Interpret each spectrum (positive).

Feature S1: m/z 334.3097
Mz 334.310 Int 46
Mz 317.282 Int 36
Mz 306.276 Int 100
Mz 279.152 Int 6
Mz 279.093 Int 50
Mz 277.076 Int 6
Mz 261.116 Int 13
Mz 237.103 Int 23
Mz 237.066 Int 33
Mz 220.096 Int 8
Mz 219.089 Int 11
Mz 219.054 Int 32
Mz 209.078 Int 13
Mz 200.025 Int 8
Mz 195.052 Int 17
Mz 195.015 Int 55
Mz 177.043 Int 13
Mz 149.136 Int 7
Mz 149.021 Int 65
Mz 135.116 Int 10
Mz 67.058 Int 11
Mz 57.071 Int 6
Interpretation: Best ion formula, uncertain: C22H40NO+. Some main peaks are unassigned, so the spectrum may be mixed. Elutes at 3.5 min.

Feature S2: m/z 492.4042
Mz 492.399 Int 7 (C30H54NO4+ (precursor))
Mz 475.297 Int 4
Mz 436.339 Int 75 (C26H46NO4+ (loss of C4H8))
Mz 419.237 Int 8
Mz 393.287 Int 5
Mz 391.282 Int 100 (C24H39O4+ (loss of C6H15N))
Mz 279.159 Int 18 (C16H23O4+)
Mz 209.079 Int 8 (C11H13O4+)
Mz 191.069 Int 6 (C11H11O3+)
Mz 167.033 Int 22 (C8H7O4+)
Mz 149.022 Int 83 (C8H5O3+)
Mz 102.127 Int 25 (C6H16N+)
Interpretation: Best ion formula, uncertain: C30H54NO4+. Confidence 0.79. Elutes at 3.5 min.

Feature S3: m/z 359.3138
Mz 342.098 Int 33
Mz 341.303 Int 100 (C21H41O3+ (loss of H2O))
Mz 293.983 Int 5
Mz 267.267 Int 26 (C18H35O+ (loss of C3H8O3))
Mz 161.133 Int 8
Mz 128.953 Int 5
Mz 95.086 Int 5 (C7H11+)
Mz 67.056 Int 4
Mz 57.072 Int 9
Interpretation: Best ion formula, uncertain: C21H43O4+. This scan alone may not settle the call. Confidence 0.77. Elutes at 3.6 min.

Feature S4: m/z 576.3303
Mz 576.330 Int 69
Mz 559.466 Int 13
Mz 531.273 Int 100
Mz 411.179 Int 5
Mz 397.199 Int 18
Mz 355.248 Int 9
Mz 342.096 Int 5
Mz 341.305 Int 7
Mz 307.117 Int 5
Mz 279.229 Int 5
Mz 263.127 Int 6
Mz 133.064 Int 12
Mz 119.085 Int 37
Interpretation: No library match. Formula candidates: C27H50N3O8S+ 0.09. Mass differences fit C2H7N to 531.273. Fragments with one fitting formula: 119.085 C9H11+. Elutes at 3.6 min.

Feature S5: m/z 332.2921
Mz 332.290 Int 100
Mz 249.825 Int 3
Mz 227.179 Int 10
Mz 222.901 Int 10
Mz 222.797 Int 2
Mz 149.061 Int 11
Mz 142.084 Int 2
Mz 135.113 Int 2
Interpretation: Best ion formula, uncertain: C20H39NNaO+. This scan alone may not settle the call. Elutes at 3.7 min.

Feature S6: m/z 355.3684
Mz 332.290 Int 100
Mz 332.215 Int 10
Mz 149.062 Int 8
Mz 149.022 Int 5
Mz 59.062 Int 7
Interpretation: Best ion formula, uncertain: C22H47N2O+. This scan alone may not settle the call. Some main peaks are unassigned, so the spectrum may be mixed. Elutes at 3.7 min.

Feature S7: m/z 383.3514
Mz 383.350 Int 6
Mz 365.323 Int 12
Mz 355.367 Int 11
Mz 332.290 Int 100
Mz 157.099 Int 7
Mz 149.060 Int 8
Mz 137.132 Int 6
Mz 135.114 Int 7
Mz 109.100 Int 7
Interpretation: Best ion formula, uncertain: C24H47O3+. This scan alone may not settle the call. Elutes at 3.7 min.

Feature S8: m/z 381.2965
Mz 381.297 Int 100 (C21H42NaO4+ (precursor))
Mz 376.341 Int 2
Mz 365.323 Int 3
Mz 359.315 Int 11
Mz 341.304 Int 20 (C21H41O3+ (loss of HNaO))
Mz 298.310 Int 5
Mz 285.278 Int 1 (C18H37O2+ (loss of C3H5NaO2))
Mz 267.267 Int 3 (C18H35O+ (loss of C3H7NaO3))
Interpretation: Probably MG 18:0, C21H42O4, as [M+Na]+. Another ion of the same compound would help confirm this. Confidence 0.70. Elutes at 3.7 min.

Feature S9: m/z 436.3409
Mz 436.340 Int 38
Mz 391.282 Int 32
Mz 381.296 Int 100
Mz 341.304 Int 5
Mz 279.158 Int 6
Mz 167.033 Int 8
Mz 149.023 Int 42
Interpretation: Composition C26H46NO4+; not identified further. This scan alone may not settle the call. Elutes at 3.7 min.

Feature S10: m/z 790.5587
Mz 790.554 Int 100 (C42H81NO10P+ (precursor))
Mz 772.545 Int 7 (C42H79NO9P+ (loss of H2O))
Mz 436.341 Int 58 (C26H46NO4+)
Mz 391.283 Int 49 (C24H39O4+)
Mz 381.295 Int 47
Mz 341.302 Int 3 (C21H41O3+)
Mz 279.158 Int 8 (C16H23O4+)
Mz 184.072 Int 28 (C5H15NO4P+)
Mz 167.033 Int 6 (C8H7O4+)
Mz 149.022 Int 28 (C8H5O3+)
Interpretation: Best ion formula, uncertain: C42H81NO10P+. Confidence 0.55. Elutes at 3.7 min.

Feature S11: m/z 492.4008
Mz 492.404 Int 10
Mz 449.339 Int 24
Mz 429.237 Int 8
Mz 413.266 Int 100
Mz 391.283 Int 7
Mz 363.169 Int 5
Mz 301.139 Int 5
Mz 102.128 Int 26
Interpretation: Best ion formula, uncertain: C30H54NO4+. This scan alone may not settle the call. Some main peaks are unassigned, so the spectrum may be mixed. Elutes at 3.9 min.

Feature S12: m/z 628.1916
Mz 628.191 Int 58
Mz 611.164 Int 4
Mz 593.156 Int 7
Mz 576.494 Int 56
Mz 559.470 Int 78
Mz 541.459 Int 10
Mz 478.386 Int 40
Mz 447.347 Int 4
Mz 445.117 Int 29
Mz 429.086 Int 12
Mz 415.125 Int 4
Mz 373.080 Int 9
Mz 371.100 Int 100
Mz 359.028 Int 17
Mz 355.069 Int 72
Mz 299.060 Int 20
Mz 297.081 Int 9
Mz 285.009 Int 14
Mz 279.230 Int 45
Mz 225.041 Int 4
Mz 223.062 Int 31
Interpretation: Likely siloxane background ion. This scan alone may not settle the call. Confidence 0.93. Elutes at 4.0 min.

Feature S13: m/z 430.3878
Mz 430.388 Int 64 (C25H52NO4+ (precursor))
Mz 312.358 Int 7
Mz 312.324 Int 100 (C20H42NO+ (loss of C5H10O3))
Mz 297.277 Int 18 (C19H37O2+ (loss of C6H15NO2))
Mz 174.147 Int 8 (C9H20NO2+)
Interpretation: Composition C25H52NO4+; not identified further. This scan alone may not settle the call. Confidence 0.93. Elutes at 4.1 min.

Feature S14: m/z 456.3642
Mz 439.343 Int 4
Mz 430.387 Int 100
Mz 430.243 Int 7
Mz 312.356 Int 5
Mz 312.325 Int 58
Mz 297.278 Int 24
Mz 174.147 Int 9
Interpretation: Best ion formula, uncertain: C26H50NO5+. This scan alone may not settle the call. Some main peaks are unassigned, so the spectrum may be mixed. Elutes at 4.1 min.

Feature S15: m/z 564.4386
Mz 564.434 Int 100 (C30H63NO6P+ (precursor))
Mz 547.351 Int 11
Mz 430.382 Int 17
Mz 184.073 Int 6 (C5H15NO4P+)
Mz 184.062 Int 2
Mz 173.078 Int 5
Mz 124.999 Int 1 (C2H6O4P+)
Mz 104.106 Int 8 (C5H14NO+)
Interpretation: C30H63NO6P+; most likely C30H62NO6P as [M+H]+. No structure assigned. Confidence 0.83. Elutes at 4.1 min.

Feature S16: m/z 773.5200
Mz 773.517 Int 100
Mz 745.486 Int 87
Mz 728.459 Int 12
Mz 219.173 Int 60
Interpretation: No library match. No formula scored well. Mass differences fit C2H4 to 745.486, C2H7N to 728.459. Elutes at 4.3 min.

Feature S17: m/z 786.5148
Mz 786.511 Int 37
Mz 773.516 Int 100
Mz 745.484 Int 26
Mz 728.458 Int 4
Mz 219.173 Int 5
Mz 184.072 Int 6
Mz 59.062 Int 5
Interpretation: Best ion formula, uncertain: C46H68N5O6+. Another ion of the same compound would help confirm this. Elutes at 4.3 min.

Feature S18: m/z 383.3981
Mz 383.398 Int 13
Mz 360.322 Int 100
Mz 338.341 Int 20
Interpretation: Composition C24H51N2O+; not identified further. This scan alone may not settle the call. Some main peaks are unassigned, so the spectrum may be mixed. Elutes at 4.5 min.

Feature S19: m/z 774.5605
Mz 774.561 Int 67 (C42H81NO9P+ (precursor))
Mz 756.551 Int 100 (C42H79NO8P+ (loss of H2O))
Mz 697.656 Int 10
Mz 675.675 Int 6
Mz 360.323 Int 98
Mz 184.072 Int 33 (C5H15NO4P+)
Interpretation: A weak lead: PC 34:2;O, C42H80NO9P, [M+H]+. This scan alone may not settle the call. Confidence 0.69. Elutes at 4.5 min.

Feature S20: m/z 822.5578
Mz 822.559 Int 31 (C46H81NO9P+ (precursor))
Mz 804.551 Int 29 (C46H79NO8P+ (loss of H2O))
Mz 774.559 Int 52
Mz 756.552 Int 100 (C42H79NO8P+ (loss of C4H2O))
Mz 360.322 Int 15
Mz 184.072 Int 32 (C5H15NO4P+)
Interpretation: Probably PC 38:6;O, C46H80NO9P, as [M+H]+. Confidence 0.84. Elutes at 4.5 min.

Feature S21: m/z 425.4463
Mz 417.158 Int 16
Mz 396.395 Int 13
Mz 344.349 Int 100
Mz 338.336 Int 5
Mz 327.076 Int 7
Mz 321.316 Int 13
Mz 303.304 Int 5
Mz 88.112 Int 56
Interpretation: Composition C27H57N2O+; not identified further. This scan alone may not settle the call. Some main peaks are unassigned, so the spectrum may be mixed. Elutes at 4.5 min.

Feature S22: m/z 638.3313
Mz 638.333 Int 18 (C33H54NO7P2+ (precursor))
Mz 621.308 Int 100 (C33H51O7P2+ (loss of NH3))
Mz 565.244 Int 13 (C29H43O7P2+ (loss of C4H11N))
Mz 509.182 Int 18 (C25H35O7P2+ (loss of C8H19N))
Mz 453.120 Int 4 (C21H27O7P2+ (loss of C12H27N))
Interpretation: Best ion formula, uncertain: C33H54NO7P2+. Confidence 0.59. Elutes at 4.6 min.
Possible structures for C33H50O7P2 [M+NH4]+ (probability): CC(C)(C)c1ccc(OP2OCC3(CO2)COP(=O)(Oc2ccc(C(C)(C)C)cc2C(C)(C)C)OC3)c(C(C)(C)C)c1, p=39%; other, p=61%

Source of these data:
Organism or sample type: Homo sapiens
Run details: material: plasma
Title: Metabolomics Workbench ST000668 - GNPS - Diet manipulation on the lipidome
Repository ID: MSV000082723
